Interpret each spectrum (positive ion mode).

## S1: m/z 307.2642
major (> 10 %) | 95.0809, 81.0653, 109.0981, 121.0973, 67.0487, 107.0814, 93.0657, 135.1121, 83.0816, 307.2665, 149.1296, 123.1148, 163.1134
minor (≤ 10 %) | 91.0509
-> Ion formula C20H35O2+; adduct and structure open. This scan alone may not settle the call. Some main peaks are unassigned, so the spectrum may be mixed. Observed at 9.9 min.

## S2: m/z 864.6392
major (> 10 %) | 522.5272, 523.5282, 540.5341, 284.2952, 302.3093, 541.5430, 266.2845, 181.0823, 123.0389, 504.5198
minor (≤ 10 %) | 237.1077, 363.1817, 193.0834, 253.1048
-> Ion formula C46H90NO13+; adduct and structure open. Observed at 11.7 min.

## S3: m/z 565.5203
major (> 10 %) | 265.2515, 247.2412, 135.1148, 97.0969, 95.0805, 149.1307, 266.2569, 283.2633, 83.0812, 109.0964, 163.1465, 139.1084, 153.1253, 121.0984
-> Ion formula C36H69O4+; adduct and structure open. This scan alone may not settle the call. Some main peaks are unassigned, so the spectrum may be mixed. Observed at 10.2 min.

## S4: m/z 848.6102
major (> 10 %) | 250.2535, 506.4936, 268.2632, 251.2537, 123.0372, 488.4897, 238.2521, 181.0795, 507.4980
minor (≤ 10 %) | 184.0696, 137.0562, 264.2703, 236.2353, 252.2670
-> Likely the lipid Hex2Cer 33:1;O2 (C45H85NO13, [M+H]+). Observed at 11.1 min.
Peak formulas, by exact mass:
- m/z 236.2353 C16H30N+
- m/z 238.2521 C16H32N+
- m/z 250.2535 C17H32N+
- m/z 252.2670 C17H34N+
- m/z 268.2632 C17H34NO+
- m/z 506.4936 C33H64NO2+

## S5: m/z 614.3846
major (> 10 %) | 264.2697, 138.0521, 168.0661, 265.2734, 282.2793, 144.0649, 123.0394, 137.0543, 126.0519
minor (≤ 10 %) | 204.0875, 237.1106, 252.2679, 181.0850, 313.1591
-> Low-mass fragments fit 168.0661 C8H10NO3+, 144.0649 C6H10NO3+. Observed at 10.9 min.

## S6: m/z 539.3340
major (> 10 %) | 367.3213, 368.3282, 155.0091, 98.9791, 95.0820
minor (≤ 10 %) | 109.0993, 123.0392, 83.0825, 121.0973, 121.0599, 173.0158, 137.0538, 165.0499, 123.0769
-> Tentatively the lipid LPG 20:1 (C26H51O9P, [M+H]+). Observed at 9.1 min.
Peak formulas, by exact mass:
- m/z 155.0091 C3H8O5P+
- m/z 367.3213 C23H43O3+

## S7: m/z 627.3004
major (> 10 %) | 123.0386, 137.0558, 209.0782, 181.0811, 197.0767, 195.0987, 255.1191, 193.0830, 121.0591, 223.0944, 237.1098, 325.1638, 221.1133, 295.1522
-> Ion formula probably C33H50NaO6P2+. This ion alone may not settle the call. Observed at 12.6 min.

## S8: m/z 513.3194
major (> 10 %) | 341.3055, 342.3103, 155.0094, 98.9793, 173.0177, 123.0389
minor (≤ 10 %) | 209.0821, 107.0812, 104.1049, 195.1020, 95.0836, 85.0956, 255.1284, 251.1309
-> Likely the lipid LPG 18:0 (C24H49O9P, [M+H]+). This scan alone may not settle the call. Observed at 8.9 min.
Peak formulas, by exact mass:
- m/z 155.0094 C3H8O5P+
- m/z 195.1020 C11H15O3+
- m/z 341.3055 C21H41O3+

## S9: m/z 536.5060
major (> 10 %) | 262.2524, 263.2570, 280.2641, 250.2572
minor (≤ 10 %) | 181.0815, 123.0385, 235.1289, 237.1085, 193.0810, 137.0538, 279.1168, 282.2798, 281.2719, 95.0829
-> C34H66NO3+; most likely C34H65NO3 as [M+H]+. No structure assigned. This scan alone may not settle the call. Observed at 12.4 min.
Peak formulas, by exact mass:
- m/z 262.2524 C18H32N+
- m/z 280.2641 C18H34NO+
- m/z 282.2798 C18H36NO+

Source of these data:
Species: Homo sapiens
MS platform: maXis
Extract: ethyl acetate and methanol
Clinical group: cystic fibrosis
Material: sputum
Method: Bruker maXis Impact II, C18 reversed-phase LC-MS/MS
Data set: Longitudinal CF Sputum Samples
Repository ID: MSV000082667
